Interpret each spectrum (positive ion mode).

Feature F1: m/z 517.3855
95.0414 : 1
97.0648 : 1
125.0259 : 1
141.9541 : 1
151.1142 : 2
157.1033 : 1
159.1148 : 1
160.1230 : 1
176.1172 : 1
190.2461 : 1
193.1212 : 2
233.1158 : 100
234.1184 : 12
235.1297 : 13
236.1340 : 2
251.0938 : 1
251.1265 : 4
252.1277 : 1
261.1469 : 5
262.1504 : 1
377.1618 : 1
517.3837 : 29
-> C30H54NaO5+; most likely C30H54O5 as [M+Na]+. No structure assigned. (p = 0.87). It comes off at 521 s.
Assigned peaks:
- 235.1297 C12H20NaO3+
- 261.1469 C14H22NaO3+
- 517.3837 C30H54NaO5+ precursor

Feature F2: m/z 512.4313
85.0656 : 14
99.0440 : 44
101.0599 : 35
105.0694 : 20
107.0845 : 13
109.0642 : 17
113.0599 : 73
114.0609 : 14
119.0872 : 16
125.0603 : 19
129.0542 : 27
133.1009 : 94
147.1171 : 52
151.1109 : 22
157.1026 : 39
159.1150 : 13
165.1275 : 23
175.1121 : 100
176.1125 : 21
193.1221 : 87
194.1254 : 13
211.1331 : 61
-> C30H58NO5+; most likely C30H54O5 as [M+NH4]+. No structure assigned. A better scan would help confirm this. (p = 0.71). It comes off at 523 s.
Assigned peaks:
- 85.0656 C5H9O+
- 99.0440 C5H7O2+
- 101.0599 C5H9O2+
- 105.0694 C8H9+
- 109.0642 C7H9O+
- 113.0599 C6H9O2+
- 125.0603 C7H9O2+
- 129.0542 C6H9O3+
- 133.1009 C10H13+
- 147.1171 C11H15+
- 151.1109 C10H15O+
- 165.1275 C11H17O+
- 175.1121 C12H15O+
- 193.1221 C12H17O2+
- 211.1331 C12H19O3+

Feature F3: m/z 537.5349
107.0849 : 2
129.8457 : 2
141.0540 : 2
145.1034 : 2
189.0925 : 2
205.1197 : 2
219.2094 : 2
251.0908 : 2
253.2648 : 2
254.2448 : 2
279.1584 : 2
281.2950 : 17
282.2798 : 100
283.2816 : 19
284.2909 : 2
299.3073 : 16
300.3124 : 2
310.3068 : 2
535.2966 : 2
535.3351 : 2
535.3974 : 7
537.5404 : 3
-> Ion formula probably C34H69N2O2+. A better scan would help confirm this. (p = 0.72). It comes off at 523 s.
Candidates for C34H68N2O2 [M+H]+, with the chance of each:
- N-[2-(hexadecanoylamino)ethyl]hexadecanamide, CCCCCCCCCCCCCCCC(=O)NCCNC(=O)CCCCCCCCCCCCCCC: 0.25
- 2-hexyl-N-[2-(2-hexyldecanoylamino)ethyl]decanamide, CCCCCCCCC(CCCCCC)C(=O)NCCNC(=O)C(CCCCCC)CCCCCCCC: 0.03
- something else: 0.72
Assigned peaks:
- 281.2950 C18H37N2+
- 282.2798 C18H36NO+
- 299.3073 C18H39N2O+
- 537.5404 C34H69N2O2+ precursor

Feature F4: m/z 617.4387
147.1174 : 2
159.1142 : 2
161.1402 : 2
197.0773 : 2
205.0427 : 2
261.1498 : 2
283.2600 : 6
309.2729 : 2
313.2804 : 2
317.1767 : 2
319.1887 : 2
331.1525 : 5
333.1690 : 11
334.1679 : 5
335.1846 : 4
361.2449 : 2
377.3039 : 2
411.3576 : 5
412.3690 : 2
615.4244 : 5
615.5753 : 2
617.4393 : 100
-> Small ions: 161.1402 C6H17N4O+, 147.1174 C11H15+. Formula: undetermined. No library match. It comes off at 527 s.

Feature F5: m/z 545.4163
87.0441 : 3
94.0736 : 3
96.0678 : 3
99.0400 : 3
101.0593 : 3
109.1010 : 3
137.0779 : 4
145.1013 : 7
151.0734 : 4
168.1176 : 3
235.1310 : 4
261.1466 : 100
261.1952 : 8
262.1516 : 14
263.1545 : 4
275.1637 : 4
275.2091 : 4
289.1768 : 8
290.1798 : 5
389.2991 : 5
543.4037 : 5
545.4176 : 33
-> C32H58NaO5+; most likely C32H58O5 as [M+Na]+. No structure assigned. A better scan would help confirm this. (p = 0.82). It comes off at 529 s.
Assigned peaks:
- 145.1013 C11H13+
- 235.1310 C12H20NaO3+
- 261.1466 C14H22NaO3+
- 289.1768 C16H26NaO3+
- 545.4176 C32H58NaO5+ precursor

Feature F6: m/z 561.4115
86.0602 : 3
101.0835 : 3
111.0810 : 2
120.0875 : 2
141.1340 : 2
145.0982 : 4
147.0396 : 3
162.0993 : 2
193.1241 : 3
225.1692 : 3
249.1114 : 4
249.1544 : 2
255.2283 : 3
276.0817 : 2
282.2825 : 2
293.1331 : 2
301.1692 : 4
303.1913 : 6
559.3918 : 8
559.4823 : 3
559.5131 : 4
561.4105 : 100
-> Ion formula probably C32H58NaO6+. Another ion of the same compound would help confirm this. It comes off at 531 s.

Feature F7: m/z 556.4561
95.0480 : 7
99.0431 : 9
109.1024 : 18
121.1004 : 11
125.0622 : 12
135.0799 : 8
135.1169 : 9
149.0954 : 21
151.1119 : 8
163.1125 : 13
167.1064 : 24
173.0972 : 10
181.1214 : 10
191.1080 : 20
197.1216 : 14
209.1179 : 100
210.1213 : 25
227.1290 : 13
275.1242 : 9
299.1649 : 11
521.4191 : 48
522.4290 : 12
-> Ion formula probably C32H62NO6+. (p = 0.58). It comes off at 534 s.
Assigned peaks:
- 99.0431 C5H7O2+
- 121.1004 C9H13+
- 135.0799 C9H11O+
- 135.1169 C10H15+
- 149.0954 C10H13O+
- 151.1119 C10H15O+
- 163.1125 C11H15O+
- 167.1064 C10H15O2+
- 173.0972 C12H13O+
- 181.1214 C11H17O2+
- 191.1080 C12H15O2+
- 209.1179 C12H17O3+
- 227.1290 C12H19O4+
- 521.4191 C32H57O5+ loss of H2O + NH3
- 522.4290 C32H58O5+•

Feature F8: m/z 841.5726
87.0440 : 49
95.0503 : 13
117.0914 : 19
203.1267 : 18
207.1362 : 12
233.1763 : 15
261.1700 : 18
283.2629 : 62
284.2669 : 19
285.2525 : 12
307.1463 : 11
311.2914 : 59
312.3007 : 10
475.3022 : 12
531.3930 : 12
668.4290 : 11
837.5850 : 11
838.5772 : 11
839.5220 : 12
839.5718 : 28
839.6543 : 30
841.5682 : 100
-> Small ions: 117.0914 C6H13O2+, 87.0440 C4H7O2+. Formula: undetermined. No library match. It comes off at 537 s.

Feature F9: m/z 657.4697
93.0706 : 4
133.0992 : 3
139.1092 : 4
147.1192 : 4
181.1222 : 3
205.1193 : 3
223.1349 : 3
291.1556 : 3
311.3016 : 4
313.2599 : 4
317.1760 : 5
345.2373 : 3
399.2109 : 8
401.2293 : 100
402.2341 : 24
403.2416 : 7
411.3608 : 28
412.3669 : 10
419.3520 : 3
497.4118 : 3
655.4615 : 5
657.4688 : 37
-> C38H66NaO7+; most likely C38H66O7 as [M+Na]+. No structure assigned. A better scan would help confirm this. (p = 0.88). It comes off at 538 s.
Assigned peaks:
- 317.1760 C19H25O4+
- 401.2293 C22H34NaO5+

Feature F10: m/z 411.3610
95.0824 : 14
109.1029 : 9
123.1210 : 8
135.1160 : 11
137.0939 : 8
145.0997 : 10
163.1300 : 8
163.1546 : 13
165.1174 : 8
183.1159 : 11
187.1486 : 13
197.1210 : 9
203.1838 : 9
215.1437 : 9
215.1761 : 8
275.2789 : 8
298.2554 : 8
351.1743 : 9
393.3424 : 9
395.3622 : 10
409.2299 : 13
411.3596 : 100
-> Ion formula probably C29H47O+. A better scan would help confirm this. It comes off at 545 s.

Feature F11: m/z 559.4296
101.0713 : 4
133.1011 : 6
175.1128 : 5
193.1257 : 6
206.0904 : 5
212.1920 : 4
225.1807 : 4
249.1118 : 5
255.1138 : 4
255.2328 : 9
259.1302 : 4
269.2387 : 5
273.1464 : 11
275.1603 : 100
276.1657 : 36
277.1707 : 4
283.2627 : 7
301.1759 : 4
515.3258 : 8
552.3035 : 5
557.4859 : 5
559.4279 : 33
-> Ion formula probably C33H60NaO5+. A better scan would help confirm this. (p = 0.70). It comes off at 545 s.
Assigned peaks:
- 133.1011 C10H13+
- 175.1128 C12H15O+
- 255.2328 C16H31O2+
- 259.1302 C14H20NaO3+
- 273.1464 C15H22NaO3+
- 275.1603 C15H24NaO3+
- 283.2627 C18H35O2+
- 301.1759 C17H26NaO3+
- 559.4279 C33H60NaO5+ precursor

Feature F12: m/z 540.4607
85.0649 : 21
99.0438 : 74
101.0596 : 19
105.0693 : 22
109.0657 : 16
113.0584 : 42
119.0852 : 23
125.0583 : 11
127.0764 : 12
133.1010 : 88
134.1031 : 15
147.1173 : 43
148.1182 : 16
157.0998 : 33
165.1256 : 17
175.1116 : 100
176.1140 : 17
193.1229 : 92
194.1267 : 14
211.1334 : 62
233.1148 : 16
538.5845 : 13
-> Ion formula probably C32H62NO5+. (p = 0.58). It comes off at 546 s.
Assigned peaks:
- 85.0649 C5H9O+
- 99.0438 C5H7O2+
- 101.0596 C5H9O2+
- 105.0693 C8H9+
- 109.0657 C7H9O+
- 119.0852 C9H11+
- 127.0764 C7H11O2+
- 133.1010 C10H13+
- 147.1173 C11H15+
- 175.1116 C12H15O+
- 193.1229 C12H17O2+
- 211.1334 C12H19O3+

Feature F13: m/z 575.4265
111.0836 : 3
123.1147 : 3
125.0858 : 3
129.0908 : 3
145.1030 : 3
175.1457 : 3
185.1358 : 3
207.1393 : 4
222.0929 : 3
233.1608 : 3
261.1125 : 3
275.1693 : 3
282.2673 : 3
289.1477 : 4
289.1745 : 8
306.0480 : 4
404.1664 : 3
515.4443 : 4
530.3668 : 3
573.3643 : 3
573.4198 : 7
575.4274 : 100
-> Neutral losses: C2H7N to 530.3668. Formula: undetermined. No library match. It comes off at 546 s.

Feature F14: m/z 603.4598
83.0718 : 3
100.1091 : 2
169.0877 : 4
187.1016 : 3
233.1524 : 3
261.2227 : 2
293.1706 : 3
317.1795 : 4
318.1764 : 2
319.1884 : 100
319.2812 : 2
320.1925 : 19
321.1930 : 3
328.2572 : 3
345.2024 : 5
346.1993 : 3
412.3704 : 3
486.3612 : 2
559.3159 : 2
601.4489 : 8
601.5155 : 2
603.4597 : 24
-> Ion formula probably C35H64NaO6+. (p = 0.56). It comes off at 550 s.
Candidates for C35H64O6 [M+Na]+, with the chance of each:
- Longifolicin, CCCCCCCCCCCCCCC(O)C1CCC(C(O)CCC(O)CCCCCCCC2=CC(C)OC2=O)O1: 0.04
- Murisolin, CCCCCCCCCCCCC(O)C1CCC(C(O)CCCCCCCCCCC(O)CC2=CC(C)OC2=O)O1: 0.04
- Corossoline, CCCCCCCCCCCCC(O)C1CCC(C(O)CCCCC(O)CCCCCCCC2=CC(C)OC2=O)O1: 0.03
- something else: 0.89
Assigned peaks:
- 319.1884 C17H28NaO4+
- 345.2024 C19H30NaO4+
- 603.4597 C35H64NaO6+ precursor

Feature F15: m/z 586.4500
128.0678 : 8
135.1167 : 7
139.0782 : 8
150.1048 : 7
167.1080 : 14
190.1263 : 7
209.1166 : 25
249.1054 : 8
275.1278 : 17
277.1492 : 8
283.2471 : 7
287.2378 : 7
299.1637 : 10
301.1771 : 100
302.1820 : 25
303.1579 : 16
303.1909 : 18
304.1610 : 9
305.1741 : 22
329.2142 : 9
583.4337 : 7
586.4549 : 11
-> Ion formula probably C33H64NO5S+. It comes off at 553 s.

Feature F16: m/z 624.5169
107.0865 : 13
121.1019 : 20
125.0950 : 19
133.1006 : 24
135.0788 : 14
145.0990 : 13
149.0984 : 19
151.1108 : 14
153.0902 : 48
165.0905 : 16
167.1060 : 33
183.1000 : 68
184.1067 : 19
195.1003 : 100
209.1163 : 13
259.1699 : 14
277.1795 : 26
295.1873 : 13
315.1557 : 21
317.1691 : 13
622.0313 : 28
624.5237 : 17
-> Ion formula probably C37H70NO6+. A better scan would help confirm this. It comes off at 563 s.

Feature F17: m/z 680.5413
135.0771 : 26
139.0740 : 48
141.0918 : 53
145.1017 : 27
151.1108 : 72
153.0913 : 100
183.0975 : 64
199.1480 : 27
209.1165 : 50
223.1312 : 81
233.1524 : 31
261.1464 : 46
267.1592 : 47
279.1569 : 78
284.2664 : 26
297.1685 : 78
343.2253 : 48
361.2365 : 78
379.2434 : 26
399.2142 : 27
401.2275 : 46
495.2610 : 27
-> Small ions: 145.1017 C11H13+, 141.0918 C8H13O2+. Formula candidates: C35H74N3O9+ (score 0.12, explains 88%). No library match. It comes off at 563 s.

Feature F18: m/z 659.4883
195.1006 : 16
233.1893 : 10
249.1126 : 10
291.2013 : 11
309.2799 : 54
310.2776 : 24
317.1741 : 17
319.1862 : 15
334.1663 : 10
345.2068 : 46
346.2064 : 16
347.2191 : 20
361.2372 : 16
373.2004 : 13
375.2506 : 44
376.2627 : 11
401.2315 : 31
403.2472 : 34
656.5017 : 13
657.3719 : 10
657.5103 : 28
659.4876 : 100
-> Ion formula probably C40H67O7+. It comes off at 566 s.

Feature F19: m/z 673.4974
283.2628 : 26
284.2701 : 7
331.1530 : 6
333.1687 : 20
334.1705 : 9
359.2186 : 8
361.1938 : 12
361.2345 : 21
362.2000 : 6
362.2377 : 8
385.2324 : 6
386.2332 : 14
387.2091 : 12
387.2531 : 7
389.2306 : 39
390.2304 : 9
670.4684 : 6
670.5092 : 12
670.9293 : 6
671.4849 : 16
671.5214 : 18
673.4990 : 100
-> Formula: undetermined. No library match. It comes off at 573 s.

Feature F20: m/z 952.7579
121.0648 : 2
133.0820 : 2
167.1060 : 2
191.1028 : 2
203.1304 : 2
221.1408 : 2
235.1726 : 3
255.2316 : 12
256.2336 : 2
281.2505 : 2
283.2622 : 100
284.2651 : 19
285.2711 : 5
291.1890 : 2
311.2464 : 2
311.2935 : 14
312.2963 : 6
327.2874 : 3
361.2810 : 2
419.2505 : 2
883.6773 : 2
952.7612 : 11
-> C52H106NO13+; most likely C52H102O13 as [M+NH4]+. No structure assigned. Likely class: Glycerolipids. (p = 0.78). It comes off at 574 s.
Candidates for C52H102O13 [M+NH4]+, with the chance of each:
- CCCCCCCCCCCCCCCC(=O)OCCOCCOCCOCCOCCOCCOCCOCCOCCOCCOC(=O)CCCCCCCCCCCCCCC: 0.45
- CCCCCCCCCCCCCCCCCC(=O)OCCOCCOCCOCCOCCOCCOCCOCCOCCOCCOC(=O)CCCCCCCCCCCCC (in silico): 0.06
- something else: 0.49
Assigned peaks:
- 255.2316 C16H31O2+
- 283.2622 C18H35O2+
- 311.2935 C20H39O2+
- 952.7612 C52H106NO13+ precursor

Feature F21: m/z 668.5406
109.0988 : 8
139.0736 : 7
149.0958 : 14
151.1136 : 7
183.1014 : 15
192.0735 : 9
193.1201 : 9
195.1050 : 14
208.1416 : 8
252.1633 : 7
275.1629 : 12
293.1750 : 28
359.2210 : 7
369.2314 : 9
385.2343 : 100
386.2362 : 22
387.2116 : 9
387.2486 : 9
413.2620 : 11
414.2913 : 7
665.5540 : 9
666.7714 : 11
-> Formula: undetermined. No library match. It comes off at 575 s.

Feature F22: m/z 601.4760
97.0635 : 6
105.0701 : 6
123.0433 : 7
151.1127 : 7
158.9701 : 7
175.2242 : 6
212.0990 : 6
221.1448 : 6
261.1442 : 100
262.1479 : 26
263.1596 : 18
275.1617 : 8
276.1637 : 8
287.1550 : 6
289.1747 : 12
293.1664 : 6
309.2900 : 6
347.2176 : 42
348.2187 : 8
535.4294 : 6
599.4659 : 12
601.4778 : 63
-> Small ions: 151.1127 C10H15O+, 105.0701 C8H9+. Formula: undetermined. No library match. It comes off at 578 s.

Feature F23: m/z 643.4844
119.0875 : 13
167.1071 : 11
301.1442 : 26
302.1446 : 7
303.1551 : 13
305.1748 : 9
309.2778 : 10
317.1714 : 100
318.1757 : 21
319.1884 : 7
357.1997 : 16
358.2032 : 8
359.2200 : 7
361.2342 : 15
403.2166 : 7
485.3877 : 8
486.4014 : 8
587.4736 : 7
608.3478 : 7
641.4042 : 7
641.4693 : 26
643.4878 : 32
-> Formula: undetermined. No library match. It comes off at 583 s.

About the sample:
Sample origin: Homo sapiens
Mass spectrometer: maXis
Sample: side: Right; material: face skin swab; method: reverse phase C18, ESI positive, maXis Impact HD; treatment: immunosuppressant therapy after organ transplant; time: lab visit; extract: methanol 100%; clinical group: transplant recipients, chronic illness
Project: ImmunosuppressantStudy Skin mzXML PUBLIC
